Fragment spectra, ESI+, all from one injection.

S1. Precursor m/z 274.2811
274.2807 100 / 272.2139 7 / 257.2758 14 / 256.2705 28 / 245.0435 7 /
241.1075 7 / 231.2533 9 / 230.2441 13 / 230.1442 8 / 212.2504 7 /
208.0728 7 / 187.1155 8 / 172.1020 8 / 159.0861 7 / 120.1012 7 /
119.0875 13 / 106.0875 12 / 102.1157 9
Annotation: Precursor loses H2O to 256.2705. tR 7.1 min.

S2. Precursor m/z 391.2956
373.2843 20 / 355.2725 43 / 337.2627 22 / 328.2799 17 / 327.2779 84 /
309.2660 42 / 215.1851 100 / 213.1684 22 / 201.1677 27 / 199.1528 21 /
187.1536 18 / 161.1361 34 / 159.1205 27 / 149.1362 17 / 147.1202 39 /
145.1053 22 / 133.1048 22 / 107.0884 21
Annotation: Tentative composition C23H39N2O3+. Another ion of the same compound would help confirm this. Much of the strong signal is not assigned to this ion. tR 7.4 min.

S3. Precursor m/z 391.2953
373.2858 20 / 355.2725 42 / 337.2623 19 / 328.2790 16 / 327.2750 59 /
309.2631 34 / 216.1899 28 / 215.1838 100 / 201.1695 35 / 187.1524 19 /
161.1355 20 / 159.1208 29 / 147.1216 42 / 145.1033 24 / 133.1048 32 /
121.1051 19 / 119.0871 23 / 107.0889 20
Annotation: Tentative composition C23H39N2O3+. Another ion of the same compound would help confirm this. Much of the strong signal is not assigned to this ion. tR 7.4 min.

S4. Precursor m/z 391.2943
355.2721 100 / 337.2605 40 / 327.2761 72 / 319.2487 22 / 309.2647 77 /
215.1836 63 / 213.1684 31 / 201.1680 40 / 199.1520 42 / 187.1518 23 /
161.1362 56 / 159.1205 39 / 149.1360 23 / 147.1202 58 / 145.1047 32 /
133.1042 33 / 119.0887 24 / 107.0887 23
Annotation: Precursor loses 2 H2O to 355.2721, 3 H2O to 337.2605, CH2O2 + H2O to 327.2761. Ranked ion formulas (unconfirmed): C23H39N2O3+ 0.39. tR 7.5 min.

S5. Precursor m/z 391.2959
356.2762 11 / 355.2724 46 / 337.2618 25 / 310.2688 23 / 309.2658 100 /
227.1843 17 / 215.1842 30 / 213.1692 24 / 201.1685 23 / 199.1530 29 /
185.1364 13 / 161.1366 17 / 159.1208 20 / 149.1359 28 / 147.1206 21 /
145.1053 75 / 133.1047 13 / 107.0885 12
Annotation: Precursor loses 2 H2O to 355.2724, 3 H2O to 337.2618. tR 7.9 min.

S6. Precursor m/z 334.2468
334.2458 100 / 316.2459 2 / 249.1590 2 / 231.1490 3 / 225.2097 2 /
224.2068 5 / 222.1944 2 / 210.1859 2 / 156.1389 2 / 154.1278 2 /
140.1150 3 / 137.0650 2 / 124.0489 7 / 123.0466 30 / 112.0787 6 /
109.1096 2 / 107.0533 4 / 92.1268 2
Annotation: Small ions: 156.1389 C9H18NO+. tR 8.0 min.

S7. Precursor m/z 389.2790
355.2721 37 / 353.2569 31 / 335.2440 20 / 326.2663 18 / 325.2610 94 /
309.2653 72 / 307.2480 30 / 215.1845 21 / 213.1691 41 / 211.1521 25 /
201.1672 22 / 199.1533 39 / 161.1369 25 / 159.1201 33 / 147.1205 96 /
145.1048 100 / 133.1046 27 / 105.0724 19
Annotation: Precursor loses 2 H2O to 353.2569, CH2O2 + H2O to 325.2610. tR 8.0 min.

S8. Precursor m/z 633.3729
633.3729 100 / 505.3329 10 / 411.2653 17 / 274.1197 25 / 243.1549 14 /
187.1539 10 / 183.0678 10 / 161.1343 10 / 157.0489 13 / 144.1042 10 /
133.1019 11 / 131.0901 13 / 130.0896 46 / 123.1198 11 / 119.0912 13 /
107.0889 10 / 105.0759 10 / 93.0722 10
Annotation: Small ions: 133.1019 C10H13+. tR 8.1 min.

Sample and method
Listed for the study as a whole: Homo sapiens, Rattus norvegicus
Instrument: maXis
Preparation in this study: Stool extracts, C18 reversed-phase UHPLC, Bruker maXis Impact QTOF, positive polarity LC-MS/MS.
Material: stool
Method: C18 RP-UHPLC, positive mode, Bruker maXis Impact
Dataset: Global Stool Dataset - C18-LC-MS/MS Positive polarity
Keywords: Stool
